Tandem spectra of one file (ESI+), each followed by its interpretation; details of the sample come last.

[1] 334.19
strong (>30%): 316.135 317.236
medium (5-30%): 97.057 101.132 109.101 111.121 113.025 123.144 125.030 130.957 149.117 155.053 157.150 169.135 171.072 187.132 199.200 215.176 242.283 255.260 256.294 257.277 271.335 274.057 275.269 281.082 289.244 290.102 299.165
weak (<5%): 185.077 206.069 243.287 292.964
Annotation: Small ions: 149.117 C7H17O3+, 109.101 C8H13+, 101.132 C7H17+. Formula: undetermined. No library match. tR 2.5 min.

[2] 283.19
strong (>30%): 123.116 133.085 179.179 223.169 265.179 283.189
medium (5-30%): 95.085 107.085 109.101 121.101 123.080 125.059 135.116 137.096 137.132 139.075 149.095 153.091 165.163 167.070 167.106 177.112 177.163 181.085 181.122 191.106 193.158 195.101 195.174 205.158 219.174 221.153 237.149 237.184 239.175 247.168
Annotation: Small ions: 165.163 C12H21+, 149.095 C10H13O+, 139.075 C8H11O2+, 137.132 C10H17+, 137.096 C9H13O+, 135.116 C10H15+, 133.085 C6H13O3+, 125.059 C7H9O2+, 123.116 C9H15+, 123.080 C8H11O+, 121.101 C9H13+, 109.101 C8H13+, 107.085 C8H11+, 95.085 C7H11+. Commonly read as 133.085 (polyethylene glycol unit), though other structures fit. Formula: undetermined. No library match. tR 3.0 min.

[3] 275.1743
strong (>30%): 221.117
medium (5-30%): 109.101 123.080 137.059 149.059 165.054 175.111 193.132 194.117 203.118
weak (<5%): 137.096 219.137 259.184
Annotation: Probably not a sample metabolite as such: calcium adduct ion, CaC10H27N4O2+. Confidence 0.55. tR 5.6 min.

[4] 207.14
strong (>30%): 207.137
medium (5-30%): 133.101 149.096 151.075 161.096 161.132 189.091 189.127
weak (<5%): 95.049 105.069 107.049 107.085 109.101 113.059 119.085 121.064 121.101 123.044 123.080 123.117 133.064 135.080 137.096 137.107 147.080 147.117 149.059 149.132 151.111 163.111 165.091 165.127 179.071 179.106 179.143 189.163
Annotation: Formula: undetermined. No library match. tR 5.6 min.

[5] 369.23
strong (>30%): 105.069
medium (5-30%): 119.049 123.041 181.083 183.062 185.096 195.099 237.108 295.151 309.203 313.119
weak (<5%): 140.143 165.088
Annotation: Small ions: 105.069 C8H9+. Formula: undetermined. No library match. tR 6.1 min.

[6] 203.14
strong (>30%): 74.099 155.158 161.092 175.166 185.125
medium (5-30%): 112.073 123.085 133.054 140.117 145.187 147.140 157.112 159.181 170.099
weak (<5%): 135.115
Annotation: Small ions: 161.092 C6H13N2O3+, 140.117 C7H14N3+. Formula: undetermined. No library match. tR 6.6 min.

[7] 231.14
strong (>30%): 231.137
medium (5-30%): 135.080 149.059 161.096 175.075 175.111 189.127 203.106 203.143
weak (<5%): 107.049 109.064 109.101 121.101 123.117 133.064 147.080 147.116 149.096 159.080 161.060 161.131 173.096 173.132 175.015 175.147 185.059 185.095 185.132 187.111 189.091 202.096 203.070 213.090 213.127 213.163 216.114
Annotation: Small ions: 123.117 C9H15+, 109.101 C8H13+. Formula: undetermined. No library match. tR 6.7 min.

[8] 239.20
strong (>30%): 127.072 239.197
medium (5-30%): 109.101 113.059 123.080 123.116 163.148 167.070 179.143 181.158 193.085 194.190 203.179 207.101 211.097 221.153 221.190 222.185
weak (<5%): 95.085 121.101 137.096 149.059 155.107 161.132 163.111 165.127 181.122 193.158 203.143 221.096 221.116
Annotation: Small ions: 165.127 C11H17O+, 163.148 C12H19+, 155.107 C9H15O2+, 137.096 C9H13O+, 123.116 C9H15+, 123.080 C8H11O+, 121.101 C9H13+, 113.059 C6H9O2+, 109.101 C8H13+. Formula: undetermined. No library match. tR 7.1 min.

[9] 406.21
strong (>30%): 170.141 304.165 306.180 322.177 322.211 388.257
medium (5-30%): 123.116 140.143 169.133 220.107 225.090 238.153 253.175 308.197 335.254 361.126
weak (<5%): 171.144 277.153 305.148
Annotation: Small ions: 169.133 C9H17N2O+, 140.143 C9H18N+. Formula: undetermined. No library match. tR 7.6 min.

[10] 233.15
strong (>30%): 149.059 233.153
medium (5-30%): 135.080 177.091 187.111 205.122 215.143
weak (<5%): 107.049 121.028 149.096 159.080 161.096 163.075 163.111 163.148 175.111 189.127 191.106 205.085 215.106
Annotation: Formula: undetermined. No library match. tR 8.1 min.

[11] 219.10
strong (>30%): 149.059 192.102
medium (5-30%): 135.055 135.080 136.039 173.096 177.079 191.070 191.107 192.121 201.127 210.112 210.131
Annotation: Small ions: 135.080 C9H11O+. Formula: undetermined. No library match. tR 8.2 min.

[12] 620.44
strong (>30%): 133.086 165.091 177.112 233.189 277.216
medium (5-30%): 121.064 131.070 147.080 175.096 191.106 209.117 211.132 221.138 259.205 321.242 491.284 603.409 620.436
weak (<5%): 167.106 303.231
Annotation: Small ions: 133.086 C6H13O3+, 131.070 C6H11O3+, 121.064 C8H9O+. Commonly read as 133.086 (polyethylene glycol unit), though other structures fit. Formula: undetermined. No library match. tR 8.3 min.

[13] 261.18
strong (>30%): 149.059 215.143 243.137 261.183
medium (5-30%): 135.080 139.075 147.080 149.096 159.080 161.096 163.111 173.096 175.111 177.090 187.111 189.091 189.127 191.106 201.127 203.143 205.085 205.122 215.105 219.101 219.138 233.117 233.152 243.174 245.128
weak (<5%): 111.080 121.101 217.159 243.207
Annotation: Formula: undetermined. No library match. tR 8.7 min.

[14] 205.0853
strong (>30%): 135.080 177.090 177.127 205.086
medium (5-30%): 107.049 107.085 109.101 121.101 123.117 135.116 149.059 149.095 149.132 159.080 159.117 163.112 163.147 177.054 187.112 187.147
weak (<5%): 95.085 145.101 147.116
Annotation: Small ions: 149.095 C10H13O+, 145.101 C11H13+, 135.080 C9H11O+, 107.085 C8H11+, 107.049 C7H7O+, 95.085 C7H11+. Formula: undetermined. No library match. tR 8.9 min.

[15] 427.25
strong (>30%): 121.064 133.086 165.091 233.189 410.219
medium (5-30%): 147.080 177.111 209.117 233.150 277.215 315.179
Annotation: Small ions: 133.086 C6H13O3+, 121.064 C8H9O+. Commonly read as 133.086 (polyethylene glycol unit), though other structures fit. Formula: undetermined. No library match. tR 9.0 min.

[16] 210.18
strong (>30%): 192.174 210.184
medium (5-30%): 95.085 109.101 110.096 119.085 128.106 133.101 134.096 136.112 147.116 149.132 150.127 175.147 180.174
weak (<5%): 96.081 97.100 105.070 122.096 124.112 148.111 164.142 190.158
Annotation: Formula: undetermined. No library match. tR 9.5 min.

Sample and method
Source: Homo sapiens
Instrument: LTQ Orbitrap Velos
Material: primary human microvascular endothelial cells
Treatment: mock infection
Method: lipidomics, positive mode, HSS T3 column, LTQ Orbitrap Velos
Time: 12 h
Extract: MPLEx chloroform phase (lipids)
Dataset: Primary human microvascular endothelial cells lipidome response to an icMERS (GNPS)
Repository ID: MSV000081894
